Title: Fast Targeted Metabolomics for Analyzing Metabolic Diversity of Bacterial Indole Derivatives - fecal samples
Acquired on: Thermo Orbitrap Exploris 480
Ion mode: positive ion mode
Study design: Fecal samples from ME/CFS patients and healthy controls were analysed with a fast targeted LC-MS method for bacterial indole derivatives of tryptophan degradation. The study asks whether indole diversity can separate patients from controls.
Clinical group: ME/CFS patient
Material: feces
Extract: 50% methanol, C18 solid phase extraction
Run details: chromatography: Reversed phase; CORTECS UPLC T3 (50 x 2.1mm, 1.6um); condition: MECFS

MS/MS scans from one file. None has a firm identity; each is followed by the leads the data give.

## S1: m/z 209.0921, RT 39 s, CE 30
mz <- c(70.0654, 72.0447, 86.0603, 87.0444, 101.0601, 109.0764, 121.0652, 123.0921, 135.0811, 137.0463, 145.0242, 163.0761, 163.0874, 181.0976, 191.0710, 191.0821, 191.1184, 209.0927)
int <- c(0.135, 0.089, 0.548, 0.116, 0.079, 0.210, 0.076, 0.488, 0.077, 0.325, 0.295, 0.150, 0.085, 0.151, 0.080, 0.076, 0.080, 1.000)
ann <- c("C4H8N+ (C6H5NO3 lost)", "C3H6NO+ (C7H7NO2 lost)", "C4H8NO+ (C6H5NO2 lost)", "C4H7O2+ (C6H6N2O lost)", "C5H9O2+ (C5H4N2O lost)", "C6H9N2+ (C4H4O3 lost)", "C8H9O+ (C2H4N2O2 lost)", "C7H11N2+ (C3H2O3 lost)", "C9H11O+ (CH2N2O2 lost)", NA, NA, NA, "C9H11N2O+ (CH2O2 lost)", "C9H13N2O2+ (CO lost)", NA, "C10H11N2O2+ (H2O lost)", NA, "C10H13N2O3+ precursor")
-> Likely formula C10H12N2O3 ([M+H]+, ion C10H13N2O3+).

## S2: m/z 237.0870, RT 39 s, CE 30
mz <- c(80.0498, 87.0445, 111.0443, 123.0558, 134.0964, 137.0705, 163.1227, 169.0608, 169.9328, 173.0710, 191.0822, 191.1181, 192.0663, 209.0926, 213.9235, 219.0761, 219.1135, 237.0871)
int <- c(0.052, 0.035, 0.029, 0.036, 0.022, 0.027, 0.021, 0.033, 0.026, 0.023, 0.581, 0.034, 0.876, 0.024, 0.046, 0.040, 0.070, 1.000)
ann <- c("C5H6N+ (C6H7NO4 lost)", "C4H7O2+ (C7H6N2O2 lost)", NA, "C6H7N2O+ (C5H6O3 lost)", NA, NA, NA, NA, NA, NA, "C10H11N2O2+ (CH2O2 lost)", NA, "C10H10NO3+ (CH3NO lost)", NA, NA, NA, NA, "C11H13N2O4+ precursor")
-> Best ion formula, uncertain: C11H13N2O4+. A better scan would help confirm this.

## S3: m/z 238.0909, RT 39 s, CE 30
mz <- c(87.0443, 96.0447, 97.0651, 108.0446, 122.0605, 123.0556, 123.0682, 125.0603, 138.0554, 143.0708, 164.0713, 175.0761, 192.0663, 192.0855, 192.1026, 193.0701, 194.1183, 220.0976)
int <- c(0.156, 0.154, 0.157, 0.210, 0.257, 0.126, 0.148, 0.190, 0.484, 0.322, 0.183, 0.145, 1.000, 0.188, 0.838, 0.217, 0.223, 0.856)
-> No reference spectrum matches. Formula: undetermined. Precursor loses CH2O2 to 192.0855. Low-mass fragments fit 138.0554 C7H8NO2+, 125.0603 C7H9O2+, 122.0605 C7H8NO+, 108.0446 C6H6NO+, 97.0651 C6H9O+, 96.0447 C5H6NO+, 87.0443 C4H7O2+.
